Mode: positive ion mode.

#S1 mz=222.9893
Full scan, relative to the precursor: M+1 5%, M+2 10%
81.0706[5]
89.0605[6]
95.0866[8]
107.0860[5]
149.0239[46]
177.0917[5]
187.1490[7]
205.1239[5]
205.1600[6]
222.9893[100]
Unknown. Elutes at 82 s. Collision energy 25.

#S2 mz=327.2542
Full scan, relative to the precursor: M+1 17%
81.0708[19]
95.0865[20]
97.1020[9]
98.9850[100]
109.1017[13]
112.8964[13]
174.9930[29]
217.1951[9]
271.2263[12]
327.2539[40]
Ion formula C19H35O4+; adduct and structure open. This scan alone may not settle the call. Elutes at 82 s. Collision energy 25.

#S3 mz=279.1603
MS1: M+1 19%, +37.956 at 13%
81.0709[5] C6H9+
95.0864[5] C7H11+
149.0240[100] C8H5O3+
C16H23O4+; most likely C16H22O4 as [M+H]+. No structure assigned. Likely class: Benzene and substituted derivatives. Estimated probability 0.98. Elutes at 83 s. Collision energy 25.
Structure candidates for C16H22O4 [M+H]+, most likely first: Dibutyl phthalate, CCCCOC(=O)c1ccccc1C(=O)OCCCC, p=0.30; Diisobutyl phthalate, CC(C)COC(=O)c1ccccc1C(=O)OCC(C)C, p=0.07; MEHP, CCCCC(CC)COC(=O)c1ccccc1C(=O)O, p=0.05; not listed, p=0.58

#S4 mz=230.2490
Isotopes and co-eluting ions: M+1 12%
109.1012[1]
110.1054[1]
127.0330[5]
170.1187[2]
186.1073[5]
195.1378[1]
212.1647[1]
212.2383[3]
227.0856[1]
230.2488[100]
Best ion formula, uncertain: C14H32NO+. Elutes at 83 s. Collision energy 25.

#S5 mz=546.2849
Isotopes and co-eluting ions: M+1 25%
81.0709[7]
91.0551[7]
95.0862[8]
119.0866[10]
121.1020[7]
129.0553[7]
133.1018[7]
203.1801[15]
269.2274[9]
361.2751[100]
Ion formula C26H45NO9P+; adduct and structure open. Elutes at 83 s. Collision energy 25.

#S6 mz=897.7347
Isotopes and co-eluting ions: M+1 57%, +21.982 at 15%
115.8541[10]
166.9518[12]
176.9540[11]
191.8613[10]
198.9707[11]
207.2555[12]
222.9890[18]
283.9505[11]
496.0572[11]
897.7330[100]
Ion formula C55H102KO6+; adduct and structure open. Another ion of the same compound would help confirm this. Elutes at 84 s. Collision energy 25.

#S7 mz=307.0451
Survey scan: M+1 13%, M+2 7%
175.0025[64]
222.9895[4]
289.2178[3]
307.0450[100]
Neutral losses: C5H8O4 to 175.0025. Ranked ion formulas (unconfirmed): C8H12N4O7P+, score 0.18. Elutes at 84 s. Collision energy 25.

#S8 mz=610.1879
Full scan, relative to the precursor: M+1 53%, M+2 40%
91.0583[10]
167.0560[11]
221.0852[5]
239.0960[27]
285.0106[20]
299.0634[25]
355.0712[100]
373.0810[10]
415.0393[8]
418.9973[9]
Likely siloxane background ion. Estimated probability 0.95. Elutes at 84 s. Collision energy 25.

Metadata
Organism or sample type: Mus musculus
Instrument: Thermo Q Exactive Plus Orbitrap
Run details: treatment: normal diet; method: positive mode, reversed phase C18; material: liver; time: 16 weeks; genotype: wild type; chromatography: Reversed phase; ACQUITY UPLC CSH C18 (100 x 2.1mm,1.7um)
Project: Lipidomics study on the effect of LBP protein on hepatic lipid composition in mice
